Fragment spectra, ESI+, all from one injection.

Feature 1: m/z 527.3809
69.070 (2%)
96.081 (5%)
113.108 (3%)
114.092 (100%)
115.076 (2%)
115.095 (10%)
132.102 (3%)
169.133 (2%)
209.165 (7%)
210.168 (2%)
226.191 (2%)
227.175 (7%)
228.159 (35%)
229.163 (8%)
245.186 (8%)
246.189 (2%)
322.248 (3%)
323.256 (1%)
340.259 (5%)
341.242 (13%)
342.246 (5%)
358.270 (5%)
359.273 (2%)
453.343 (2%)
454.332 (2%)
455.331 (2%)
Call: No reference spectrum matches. No confident formula. By mass alone: 114.092 C6H12NO+, 96.081 C6H10N+. It comes off at 2.3 min.

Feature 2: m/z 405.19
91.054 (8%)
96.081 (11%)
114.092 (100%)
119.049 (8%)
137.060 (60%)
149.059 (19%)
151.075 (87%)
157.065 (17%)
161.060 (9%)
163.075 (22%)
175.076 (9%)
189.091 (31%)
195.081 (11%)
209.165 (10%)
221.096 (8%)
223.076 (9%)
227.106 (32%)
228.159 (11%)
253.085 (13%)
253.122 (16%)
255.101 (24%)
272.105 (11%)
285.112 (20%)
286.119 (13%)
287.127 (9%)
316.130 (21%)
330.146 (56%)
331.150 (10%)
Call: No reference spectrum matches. No confident formula. By mass alone: 114.092 C6H12NO+, 96.081 C6H10N+, 91.054 C7H7+. It comes off at 2.3 min.

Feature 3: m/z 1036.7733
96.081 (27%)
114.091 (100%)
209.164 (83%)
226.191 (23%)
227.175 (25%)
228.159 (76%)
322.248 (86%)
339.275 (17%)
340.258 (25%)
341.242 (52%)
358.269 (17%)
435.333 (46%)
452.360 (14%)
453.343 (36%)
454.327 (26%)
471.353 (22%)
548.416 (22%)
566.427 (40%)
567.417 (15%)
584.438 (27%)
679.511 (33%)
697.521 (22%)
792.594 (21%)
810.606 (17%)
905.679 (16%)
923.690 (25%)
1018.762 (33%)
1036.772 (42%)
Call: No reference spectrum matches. No confident formula. By mass alone: 114.091 C6H12NO+, 96.081 C6H10N+. It comes off at 2.3 min.

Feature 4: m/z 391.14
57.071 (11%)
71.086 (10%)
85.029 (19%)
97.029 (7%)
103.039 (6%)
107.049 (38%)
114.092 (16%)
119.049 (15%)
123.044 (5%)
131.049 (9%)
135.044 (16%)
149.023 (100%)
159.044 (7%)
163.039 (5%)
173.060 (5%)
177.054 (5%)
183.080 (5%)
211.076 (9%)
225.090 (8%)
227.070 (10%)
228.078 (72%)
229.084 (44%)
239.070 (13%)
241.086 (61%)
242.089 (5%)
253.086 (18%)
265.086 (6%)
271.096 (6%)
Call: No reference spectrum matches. No confident formula. By mass alone: 114.092 C6H12NO+, 107.049 C7H7O+, 103.039 C4H7O3+, 97.029 C5H5O2+, 85.029 C4H5O2+, 71.086 C5H11+, 57.071 C4H9+. It comes off at 2.4 min.

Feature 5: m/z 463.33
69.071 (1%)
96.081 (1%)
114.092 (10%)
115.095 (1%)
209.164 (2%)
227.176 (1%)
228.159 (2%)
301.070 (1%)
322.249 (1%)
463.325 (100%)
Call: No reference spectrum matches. No confident formula. By mass alone: 114.092 C6H12NO+, 96.081 C6H10N+, 69.071 C5H9+. It comes off at 2.4 min.

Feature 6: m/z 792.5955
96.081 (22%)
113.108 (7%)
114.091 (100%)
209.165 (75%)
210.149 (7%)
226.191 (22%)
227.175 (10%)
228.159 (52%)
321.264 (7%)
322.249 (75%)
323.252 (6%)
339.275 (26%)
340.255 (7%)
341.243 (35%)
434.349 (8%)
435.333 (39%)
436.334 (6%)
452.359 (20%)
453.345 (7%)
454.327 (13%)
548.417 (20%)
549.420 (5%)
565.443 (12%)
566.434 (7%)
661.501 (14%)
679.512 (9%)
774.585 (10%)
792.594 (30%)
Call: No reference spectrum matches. No confident formula. By mass alone: 114.091 C6H12NO+, 113.108 C6H13N2+, 96.081 C6H10N+. It comes off at 2.4 min.

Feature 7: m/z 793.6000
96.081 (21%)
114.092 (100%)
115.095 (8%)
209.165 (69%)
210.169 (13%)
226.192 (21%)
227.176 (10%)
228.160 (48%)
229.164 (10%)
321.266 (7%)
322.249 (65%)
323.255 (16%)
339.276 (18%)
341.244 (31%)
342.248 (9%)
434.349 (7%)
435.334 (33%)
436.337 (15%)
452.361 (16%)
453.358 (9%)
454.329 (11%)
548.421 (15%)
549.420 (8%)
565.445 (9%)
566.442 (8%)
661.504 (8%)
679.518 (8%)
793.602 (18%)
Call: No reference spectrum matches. No confident formula. By mass alone: 114.092 C6H12NO+, 96.081 C6H10N+. It comes off at 2.4 min.

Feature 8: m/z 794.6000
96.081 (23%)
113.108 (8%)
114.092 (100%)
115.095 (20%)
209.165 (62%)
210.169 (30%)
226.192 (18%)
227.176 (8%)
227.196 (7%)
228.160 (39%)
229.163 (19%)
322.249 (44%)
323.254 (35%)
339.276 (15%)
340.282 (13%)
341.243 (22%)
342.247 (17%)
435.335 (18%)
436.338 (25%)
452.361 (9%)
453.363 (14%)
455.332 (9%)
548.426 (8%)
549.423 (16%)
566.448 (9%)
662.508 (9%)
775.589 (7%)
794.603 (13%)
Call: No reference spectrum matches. No confident formula. By mass alone: 114.092 C6H12NO+, 113.108 C6H13N2+, 96.081 C6H10N+. It comes off at 2.4 min.

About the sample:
Organism: Euphorbiaceae
MS platform: Q-Exactive Plus
Preparation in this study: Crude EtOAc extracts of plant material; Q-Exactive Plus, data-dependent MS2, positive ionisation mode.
Study design: A collection of crude ethyl acetate extracts from New Caledonian Euphorbiaceae plant species, profiled by untargeted LC-MS/MS for natural product discovery and molecular networking. Each run is a different plant sample, so there is no designed comparison between conditions.
Method: Q-Exactive Plus, ddMS2, positive mode
Setting: New Caledonia
Extract: ethyl acetate
Material: plant crude extract
Dataset: New Caledonian Euphorbiaceae part1
Keywords: euphorbiaceae, new-caledonia
